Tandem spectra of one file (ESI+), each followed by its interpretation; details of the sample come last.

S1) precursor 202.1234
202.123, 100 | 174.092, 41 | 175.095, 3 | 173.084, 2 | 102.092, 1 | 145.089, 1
[M+H]+ of C13H15NO; best candidate, uncertain: 6-ethoxy-2,4-dimethylquinoline, CCOc1ccc2nc(C)cc(C)c2c1. (p = 0.66). RT = 6.2 min.
Candidates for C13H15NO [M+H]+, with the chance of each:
  6-ethoxy-2,4-dimethylquinoline, CCOc1ccc2nc(C)cc(C)c2c1: 0.66
  not listed: 0.34
Annotated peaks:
  174.092 = C11H12NO+ loss of C2H4
  202.123 = precursor

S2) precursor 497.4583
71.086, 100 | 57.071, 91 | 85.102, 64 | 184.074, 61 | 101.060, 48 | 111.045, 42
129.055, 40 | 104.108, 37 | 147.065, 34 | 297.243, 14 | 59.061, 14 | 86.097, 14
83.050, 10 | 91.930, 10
Small ions: 104.108 C5H14NO+, 86.097 C5H12N+, 85.102 C6H13+, 71.086 C5H11+, 59.061 C2H7N2+, 57.071 C4H9+. Possible markers: 104.108 (choline). Formula: undetermined. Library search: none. RT = 6.3 min

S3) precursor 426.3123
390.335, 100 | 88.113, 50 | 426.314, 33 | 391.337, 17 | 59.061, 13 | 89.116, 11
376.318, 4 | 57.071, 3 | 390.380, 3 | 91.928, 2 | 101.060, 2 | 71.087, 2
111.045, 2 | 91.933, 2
Small ions: 88.113 C5H14N+, 59.061 C2H7N2+. Formula: undetermined. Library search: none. RT = 6.3 min

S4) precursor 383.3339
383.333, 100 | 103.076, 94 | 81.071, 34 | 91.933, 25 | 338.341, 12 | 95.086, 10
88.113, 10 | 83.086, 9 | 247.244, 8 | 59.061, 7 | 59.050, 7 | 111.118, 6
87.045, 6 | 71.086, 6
Ion formula probably C27H43O+. A better scan would help confirm this. RT = 6.3 min

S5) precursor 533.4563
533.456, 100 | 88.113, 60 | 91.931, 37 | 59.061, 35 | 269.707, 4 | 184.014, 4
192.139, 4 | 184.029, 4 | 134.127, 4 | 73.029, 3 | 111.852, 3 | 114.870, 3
Composition C32H62NaO4+; not identified further. Another ion of the same compound would help confirm this. Much of the strong signal is not assigned to this ion. RT = 6.4 min

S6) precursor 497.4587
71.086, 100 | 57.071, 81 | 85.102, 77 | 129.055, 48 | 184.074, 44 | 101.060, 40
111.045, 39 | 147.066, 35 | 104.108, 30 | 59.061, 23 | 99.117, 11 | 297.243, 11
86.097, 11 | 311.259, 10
Small ions: 104.108 C5H14NO+, 99.117 C7H15+, 86.097 C5H12N+, 85.102 C6H13+, 71.086 C5H11+, 59.061 C2H7N2+, 57.071 C4H9+. Possible markers: 104.108 (choline). Formula: undetermined. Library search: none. RT = 6.4 min

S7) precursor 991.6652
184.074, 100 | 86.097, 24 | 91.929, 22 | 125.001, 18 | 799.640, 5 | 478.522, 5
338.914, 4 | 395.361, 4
A weak lead: LPC 16:0 or its isomer PC O-16:0, C24H50NO7P, [2M+H]+. Another ion of the same compound would help confirm this. (p = 0.53). RT = 6.4 min.
Annotated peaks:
  86.097 = C5H12N+
  125.001 = C2H6O4P+

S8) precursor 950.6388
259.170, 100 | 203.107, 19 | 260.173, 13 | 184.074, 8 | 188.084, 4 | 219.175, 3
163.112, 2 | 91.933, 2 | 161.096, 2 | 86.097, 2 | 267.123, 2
Ion formula probably C56H88NO11+. (p = 0.51). RT = 6.4 min.
Annotated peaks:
  203.107 = C13H15O2+
  259.170 = C17H23O2+

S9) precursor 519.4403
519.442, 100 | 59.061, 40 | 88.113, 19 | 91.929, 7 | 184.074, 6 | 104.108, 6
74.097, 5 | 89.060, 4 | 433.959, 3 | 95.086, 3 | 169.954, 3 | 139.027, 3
Composition C31H60NaO4+; not identified further. Another ion of the same compound would help confirm this. RT = 6.5 min

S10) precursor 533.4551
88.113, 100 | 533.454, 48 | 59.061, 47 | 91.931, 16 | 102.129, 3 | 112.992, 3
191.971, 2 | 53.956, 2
Composition C32H62NaO4+; not identified further. Another ion of the same compound would help confirm this. Much of the strong signal is not assigned to this ion. RT = 6.5 min

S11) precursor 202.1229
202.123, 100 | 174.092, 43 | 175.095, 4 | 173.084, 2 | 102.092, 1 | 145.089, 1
[M+H]+ of C13H15NO; best candidate, uncertain: 6-ethoxy-2,4-dimethylquinoline, CCOc1ccc2nc(C)cc(C)c2c1. (p = 0.66). RT = 6.5 min.
Candidates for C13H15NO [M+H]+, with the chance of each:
  6-ethoxy-2,4-dimethylquinoline, CCOc1ccc2nc(C)cc(C)c2c1: 0.66
  not listed: 0.34
Annotated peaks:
  174.092 = C11H12NO+ loss of C2H4
  202.123 = precursor

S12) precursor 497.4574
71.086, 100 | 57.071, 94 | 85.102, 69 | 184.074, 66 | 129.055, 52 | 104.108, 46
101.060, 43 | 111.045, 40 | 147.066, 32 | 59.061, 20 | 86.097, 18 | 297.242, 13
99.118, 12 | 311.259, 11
Small ions: 104.108 C5H14NO+, 99.118 C7H15+, 86.097 C5H12N+, 85.102 C6H13+, 71.086 C5H11+, 59.061 C2H7N2+, 57.071 C4H9+. Possible markers: 104.108 (choline). Formula: undetermined. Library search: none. RT = 6.5 min

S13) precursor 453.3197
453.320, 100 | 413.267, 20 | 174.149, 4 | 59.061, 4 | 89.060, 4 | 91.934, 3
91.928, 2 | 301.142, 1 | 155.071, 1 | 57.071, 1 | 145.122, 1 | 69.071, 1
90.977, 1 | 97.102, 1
Ion formula probably C24H46NaO6+. A better scan would help confirm this. RT = 6.6 min

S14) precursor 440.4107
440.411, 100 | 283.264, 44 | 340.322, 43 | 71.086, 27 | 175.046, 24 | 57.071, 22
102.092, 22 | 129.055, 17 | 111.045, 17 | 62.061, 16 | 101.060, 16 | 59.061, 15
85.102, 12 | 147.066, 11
Ion formula probably C27H54NO3+. (p = 0.67). RT = 6.6 min.
Candidates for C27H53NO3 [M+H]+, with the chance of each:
  Pentacosanoylglycine, CCCCCCCCCCCCCCCCCCCCCCCCC(=O)NCC(=O)O: 0.15
  9-(octadecylamino)-9-oxononanoic acid, CCCCCCCCCCCCCCCCCCNC(=O)CCCCCCCC(=O)O: 0.06
  not listed: 0.79
Annotated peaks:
  57.071 = C4H9+
  62.061 = C2H8NO+
  71.086 = C5H11+
  85.102 = C6H13+
  101.060 = C5H9O2+
  102.092 = C5H12NO+
  111.045 = C6H7O2+
  129.055 = C6H9O3+
  283.264 = C18H35O2+ loss of C9H19NO
  340.322 = C21H42NO2+ loss of C6H12O
  440.411 = precursor

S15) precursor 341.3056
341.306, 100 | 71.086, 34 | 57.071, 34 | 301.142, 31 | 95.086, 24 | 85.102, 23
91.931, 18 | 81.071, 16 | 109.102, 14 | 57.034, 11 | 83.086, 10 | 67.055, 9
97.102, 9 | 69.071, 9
Ion formula probably C21H41O3+. (p = 0.79). RT = 6.6 min.
Annotated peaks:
  57.034 = C3H5O+
  57.071 = C4H9+
  67.055 = C5H7+
  69.071 = C5H9+
  71.086 = C5H11+
  81.071 = C6H9+
  83.086 = C6H11+
  85.102 = C6H13+
  95.086 = C7H11+
  97.102 = C7H13+
  109.102 = C8H13+
  341.306 = precursor

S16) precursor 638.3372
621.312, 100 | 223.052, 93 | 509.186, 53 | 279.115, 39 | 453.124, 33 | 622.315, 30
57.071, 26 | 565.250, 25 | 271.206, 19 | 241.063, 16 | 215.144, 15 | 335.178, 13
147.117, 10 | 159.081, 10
[M+NH4]+ of C33H50O7P2; best candidate, uncertain: CC(C)(C)c1ccc(OP2OCC3(CO2)COP(=O)(Oc2ccc(C(C)(C)C)cc2C(C)(C)C)OC3)c(C(C)(C)C)c1. (p = 0.55). RT = 6.7 min.
Candidates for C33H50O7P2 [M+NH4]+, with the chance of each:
  CC(C)(C)c1ccc(OP2OCC3(CO2)COP(=O)(Oc2ccc(C(C)(C)C)cc2C(C)(C)C)OC3)c(C(C)(C)C)c1: 0.55
  not listed: 0.45
Annotated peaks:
  57.071 = C4H9+
  147.117 = C11H15+
  159.081 = C11H11O+
  215.144 = C15H19O+
  241.063 = C11H14O4P+
  271.206 = C19H27O+
  453.124 = C21H27O7P2+ loss of C12H27N
  509.186 = C25H35O7P2+ loss of C8H19N
  565.250 = C29H43O7P2+ loss of C4H11N
  621.312 = C33H51O7P2+ loss of NH3

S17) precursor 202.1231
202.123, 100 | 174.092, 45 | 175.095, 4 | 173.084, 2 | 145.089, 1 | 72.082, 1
[M+H]+ of C13H15NO; best candidate, uncertain: 6-ethoxy-2,4-dimethylquinoline, CCOc1ccc2nc(C)cc(C)c2c1. (p = 0.67). RT = 6.7 min.
Candidates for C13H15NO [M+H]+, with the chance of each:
  6-ethoxy-2,4-dimethylquinoline, CCOc1ccc2nc(C)cc(C)c2c1: 0.67
  not listed: 0.33
Annotated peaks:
  174.092 = C11H12NO+ loss of C2H4
  202.123 = precursor

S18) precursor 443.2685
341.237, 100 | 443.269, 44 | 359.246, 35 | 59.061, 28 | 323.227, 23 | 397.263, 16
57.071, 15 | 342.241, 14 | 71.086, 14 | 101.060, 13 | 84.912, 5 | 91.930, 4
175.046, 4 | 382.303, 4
Precursor loses CH2O2 to 397.263. Small ions: 71.086 C5H11+, 59.061 C2H7N2+, 57.071 C4H9+. Formula candidates: C21H39N4O4S+, score 0.20. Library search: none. RT = 6.8 min

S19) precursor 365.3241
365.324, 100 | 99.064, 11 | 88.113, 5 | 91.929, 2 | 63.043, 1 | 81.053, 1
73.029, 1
Small ions: 88.113 C5H14N+, 73.029 C3H5O2+. Formula: undetermined. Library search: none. RT = 6.8 min

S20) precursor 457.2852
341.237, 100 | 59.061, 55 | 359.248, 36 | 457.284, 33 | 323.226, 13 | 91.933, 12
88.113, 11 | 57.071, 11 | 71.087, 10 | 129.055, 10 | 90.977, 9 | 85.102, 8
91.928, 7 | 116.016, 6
Small ions: 88.113 C5H14N+, 85.102 C6H13+, 71.087 C5H11+, 59.061 C2H7N2+, 57.071 C4H9+. Formula: undetermined. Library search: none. RT = 6.8 min

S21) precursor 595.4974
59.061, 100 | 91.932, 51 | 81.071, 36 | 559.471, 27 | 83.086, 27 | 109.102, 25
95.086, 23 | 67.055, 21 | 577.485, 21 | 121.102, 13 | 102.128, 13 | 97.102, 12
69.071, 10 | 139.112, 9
Ion formula probably C36H67O6+. A better scan would help confirm this. RT = 6.8 min

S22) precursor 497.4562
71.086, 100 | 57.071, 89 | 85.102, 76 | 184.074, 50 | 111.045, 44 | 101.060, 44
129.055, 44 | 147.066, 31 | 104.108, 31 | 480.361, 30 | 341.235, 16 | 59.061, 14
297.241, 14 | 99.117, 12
Small ions: 104.108 C5H14NO+, 99.117 C7H15+, 85.102 C6H13+, 71.086 C5H11+, 59.061 C2H7N2+, 57.071 C4H9+. Possible markers: 104.108 (choline). Formula: undetermined. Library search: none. RT = 6.9 min

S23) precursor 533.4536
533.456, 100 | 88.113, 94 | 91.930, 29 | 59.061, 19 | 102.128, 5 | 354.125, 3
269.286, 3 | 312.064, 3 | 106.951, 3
Composition C32H62NaO4+; not identified further. Another ion of the same compound would help confirm this. Much of the strong signal is not assigned to this ion. RT = 6.9 min

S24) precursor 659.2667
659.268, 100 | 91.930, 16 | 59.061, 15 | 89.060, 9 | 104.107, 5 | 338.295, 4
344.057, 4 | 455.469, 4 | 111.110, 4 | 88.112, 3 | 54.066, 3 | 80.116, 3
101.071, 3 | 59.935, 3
Ion formula probably C33H50KO7P2+. Another ion of the same compound would help confirm this. RT = 6.9 min

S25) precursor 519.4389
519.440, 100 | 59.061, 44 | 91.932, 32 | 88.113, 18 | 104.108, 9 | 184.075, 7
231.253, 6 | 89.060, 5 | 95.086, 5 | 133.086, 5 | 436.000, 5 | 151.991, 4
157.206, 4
Composition C31H60NaO4+; not identified further. Another ion of the same compound would help confirm this. RT = 6.9 min

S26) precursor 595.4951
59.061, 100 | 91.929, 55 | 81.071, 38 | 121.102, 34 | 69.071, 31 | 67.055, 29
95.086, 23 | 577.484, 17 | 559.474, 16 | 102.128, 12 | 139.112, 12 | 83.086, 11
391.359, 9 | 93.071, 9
Ion formula probably C36H67O6+. A better scan would help confirm this. (p = 0.82). RT = 7.0 min.
Annotated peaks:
  67.055 = C5H7+
  69.071 = C5H9+
  81.071 = C6H9+
  83.086 = C6H11+
  93.071 = C7H9+
  95.086 = C7H11+
  121.102 = C9H13+
  139.112 = C9H15O+
  391.359 = C26H47O2+
  559.474 = C36H63O4+ loss of 2 H2O
  577.484 = C36H65O5+ loss of H2O

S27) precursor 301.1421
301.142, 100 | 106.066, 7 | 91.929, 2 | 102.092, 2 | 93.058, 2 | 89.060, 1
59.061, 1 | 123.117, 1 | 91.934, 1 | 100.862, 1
Small ions: 123.117 C9H15+, 106.066 C7H8N+, 89.060 C4H9O2+, 59.061 C2H7N2+. Possible markers: 89.060 (polyethylene glycol unit). Formula: undetermined. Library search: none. RT = 7.0 min

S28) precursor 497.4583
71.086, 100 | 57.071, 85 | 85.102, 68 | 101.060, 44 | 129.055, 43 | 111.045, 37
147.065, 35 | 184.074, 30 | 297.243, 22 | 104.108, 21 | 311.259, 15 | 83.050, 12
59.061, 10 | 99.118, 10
Small ions: 104.108 C5H14NO+, 99.118 C7H15+, 85.102 C6H13+, 71.086 C5H11+, 59.061 C2H7N2+, 57.071 C4H9+. Possible markers: 104.108 (choline). Formula: undetermined. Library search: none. RT = 7.0 min

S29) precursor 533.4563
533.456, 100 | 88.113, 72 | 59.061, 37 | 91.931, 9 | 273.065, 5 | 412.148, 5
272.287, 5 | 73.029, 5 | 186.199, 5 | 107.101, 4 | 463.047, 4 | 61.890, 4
Composition C32H62NaO4+; not identified further. Another ion of the same compound would help confirm this. Much of the strong signal is not assigned to this ion. RT = 7.0 min

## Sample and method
MS platform: Q-Exactive
Preparation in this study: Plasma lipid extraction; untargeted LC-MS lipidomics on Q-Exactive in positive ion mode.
Sample: run type: pooled QC
Project: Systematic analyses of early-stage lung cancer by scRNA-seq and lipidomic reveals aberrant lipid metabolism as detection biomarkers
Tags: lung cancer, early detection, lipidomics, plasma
